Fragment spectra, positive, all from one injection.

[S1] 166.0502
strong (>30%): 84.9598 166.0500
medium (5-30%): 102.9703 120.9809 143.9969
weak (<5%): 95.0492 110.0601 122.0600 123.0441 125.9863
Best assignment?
Ion formula C8H8NO3+; adduct and structure open. Possibly formed in the source. Much of the strong signal is not assigned to this ion. Retention 3.2 min.

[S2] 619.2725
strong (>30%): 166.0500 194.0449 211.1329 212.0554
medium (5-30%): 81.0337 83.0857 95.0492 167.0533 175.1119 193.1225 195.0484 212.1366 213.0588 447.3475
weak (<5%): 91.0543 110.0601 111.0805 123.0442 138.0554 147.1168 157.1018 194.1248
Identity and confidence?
Fragments with one fitting formula: 83.0857 C6H11+, 81.0337 C5H5O+. No formula scored well. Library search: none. Retention 3.2 min.

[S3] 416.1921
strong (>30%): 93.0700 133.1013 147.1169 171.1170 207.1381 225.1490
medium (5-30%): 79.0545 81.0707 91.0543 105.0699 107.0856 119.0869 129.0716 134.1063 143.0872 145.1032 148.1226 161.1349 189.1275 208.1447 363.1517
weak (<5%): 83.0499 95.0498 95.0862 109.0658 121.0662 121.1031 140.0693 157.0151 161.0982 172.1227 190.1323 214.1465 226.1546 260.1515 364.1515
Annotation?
C19H30NO9+; most likely C19H26O9 as [M+NH4]+. No structure assigned. This scan alone may not settle the call. Confidence 0.90. Retention 3.2 min.
Structure candidates for C19H26O9 [M+NH4]+, most likely first: 13% CC(C)c1ccc(COC2OC(COC(=O)CC(=O)O)C(O)C(O)C2O)cc1 (in silico) | 87% something else

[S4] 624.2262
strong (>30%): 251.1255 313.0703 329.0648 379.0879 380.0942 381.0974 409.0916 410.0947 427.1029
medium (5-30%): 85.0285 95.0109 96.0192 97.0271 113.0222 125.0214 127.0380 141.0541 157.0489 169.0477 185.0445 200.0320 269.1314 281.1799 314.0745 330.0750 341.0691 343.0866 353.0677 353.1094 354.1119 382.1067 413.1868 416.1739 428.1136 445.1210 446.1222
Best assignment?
Fragments with one fitting formula: 96.0192 C3H2N3O+, 85.0285 C4H5O2+. No formula scored well. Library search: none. Retention 3.2 min.

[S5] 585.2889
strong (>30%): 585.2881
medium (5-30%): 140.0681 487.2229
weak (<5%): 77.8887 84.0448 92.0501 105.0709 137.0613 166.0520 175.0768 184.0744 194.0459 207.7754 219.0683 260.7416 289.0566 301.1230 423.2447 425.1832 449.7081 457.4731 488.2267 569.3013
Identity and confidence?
Fragments with one fitting formula: 92.0501 C6H6N+, 84.0448 C4H6NO+. Often a marker: 84.0448 (glutamate or glutamine fragment); isomers are possible. No formula scored well. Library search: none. Retention 3.2 min.

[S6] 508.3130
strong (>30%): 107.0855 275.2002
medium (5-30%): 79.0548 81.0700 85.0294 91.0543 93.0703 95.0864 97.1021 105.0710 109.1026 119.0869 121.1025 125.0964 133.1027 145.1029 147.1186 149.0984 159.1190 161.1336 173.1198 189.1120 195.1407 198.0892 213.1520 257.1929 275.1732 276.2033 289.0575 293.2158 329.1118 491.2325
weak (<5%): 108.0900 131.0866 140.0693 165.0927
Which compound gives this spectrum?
Fragments with one fitting formula: 125.0964 C8H13O+, 107.0855 C8H11+, 91.0543 C7H7+. Often a marker: 91.0543 (benzyl or tropylium); isomers are possible. No formula scored well. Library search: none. Retention 3.3 min.

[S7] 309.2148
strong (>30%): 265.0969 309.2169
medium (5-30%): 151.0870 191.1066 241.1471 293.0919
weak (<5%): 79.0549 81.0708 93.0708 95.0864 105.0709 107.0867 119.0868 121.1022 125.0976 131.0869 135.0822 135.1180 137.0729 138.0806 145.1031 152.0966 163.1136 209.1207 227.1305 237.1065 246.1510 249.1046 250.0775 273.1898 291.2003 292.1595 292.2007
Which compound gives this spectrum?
Fragments with one fitting formula: 81.0708 C6H9+. No formula scored well. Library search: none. Retention 3.3 min.

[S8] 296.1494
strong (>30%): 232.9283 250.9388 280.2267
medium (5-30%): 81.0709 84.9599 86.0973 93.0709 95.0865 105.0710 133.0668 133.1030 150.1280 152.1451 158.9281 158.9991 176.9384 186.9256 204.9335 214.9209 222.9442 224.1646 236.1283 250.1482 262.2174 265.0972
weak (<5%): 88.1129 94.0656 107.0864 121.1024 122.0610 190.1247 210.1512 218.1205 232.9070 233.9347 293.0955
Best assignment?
Neutral losses: C2H4O2 to 236.1283. Ion formula C15H22NO5+; adduct and structure open. This scan alone may not settle the call. Much of the strong signal is not assigned to this ion. Retention 3.3 min.

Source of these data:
Species: Zea mays
Instrument: Q-Exactive
Preparation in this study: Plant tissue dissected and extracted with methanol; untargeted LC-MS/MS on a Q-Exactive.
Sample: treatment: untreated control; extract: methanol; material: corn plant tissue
Project: Corn-Bacillus Interaction V
Repository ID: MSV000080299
